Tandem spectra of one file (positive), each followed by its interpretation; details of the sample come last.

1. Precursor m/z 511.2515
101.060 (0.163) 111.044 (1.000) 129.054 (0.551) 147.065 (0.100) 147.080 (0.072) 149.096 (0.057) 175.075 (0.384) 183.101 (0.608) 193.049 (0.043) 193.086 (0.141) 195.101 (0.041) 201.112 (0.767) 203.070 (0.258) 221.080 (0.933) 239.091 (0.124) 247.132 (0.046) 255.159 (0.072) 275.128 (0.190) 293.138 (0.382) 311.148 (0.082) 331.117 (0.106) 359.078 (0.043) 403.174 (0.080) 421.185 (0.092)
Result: Ranked ion formulas (unconfirmed): C26H39O10+ (94% of fragment height). Under C26H39O10+: main product ions: 421.185 C22H29O8+, 311.148 C16H23O6+, 293.138 C16H21O5+, 275.128 C16H19O4+, 255.159 C14H23O4+, 247.132 C15H19O3+, 239.091 C12H15O5+, 221.080 C12H13O4+, 203.070 C12H11O3+, 201.112 C10H17O4+, 195.101 C11H15O3+, 193.086 C11H13O3+, 193.049 C10H9O4+, 183.101 C10H15O3+, 175.075 C11H11O2+, 149.096 C10H13O+, 147.080 C10H11O+, 147.065 C6H11O4+, 129.054 C6H9O3+, 111.044 C6H7O2+, 101.060 C5H9O2+. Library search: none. RT 640 s.

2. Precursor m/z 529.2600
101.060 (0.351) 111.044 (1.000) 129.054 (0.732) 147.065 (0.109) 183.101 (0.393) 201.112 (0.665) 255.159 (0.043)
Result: Ranked ion formulas (unconfirmed): C24H42NaO11+ (100% of fragment height). The first would be C24H42O11 as [M+Na]+. Under C24H42NaO11+: peaks explained: 255.159 C14H23O4+, 201.112 C10H17O4+, 183.101 C10H15O3+, 147.065 C6H11O4+, 129.054 C6H9O3+, 111.044 C6H7O2+, 101.060 C5H9O2+. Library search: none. RT 637 s.

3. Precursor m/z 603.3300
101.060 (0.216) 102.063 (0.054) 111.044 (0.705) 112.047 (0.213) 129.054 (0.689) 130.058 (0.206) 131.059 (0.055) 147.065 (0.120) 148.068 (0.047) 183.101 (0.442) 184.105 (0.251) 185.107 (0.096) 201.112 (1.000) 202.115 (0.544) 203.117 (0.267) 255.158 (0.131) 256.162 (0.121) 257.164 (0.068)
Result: Small ions: 129.054 C6H9O3+, 111.044 C6H7O2+, 101.060 C5H9O2+. No confident formula. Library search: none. RT 637 s.

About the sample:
Organism: Homo sapiens
MS platform: LTQ Orbitrap Velos
Preparation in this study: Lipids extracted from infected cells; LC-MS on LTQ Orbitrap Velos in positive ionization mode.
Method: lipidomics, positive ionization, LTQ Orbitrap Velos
Strain: 2B4
Material: cells
Treatment: icSARS-CoV infection
Time: 48 h post-infection
Dose: MOI 5
Study: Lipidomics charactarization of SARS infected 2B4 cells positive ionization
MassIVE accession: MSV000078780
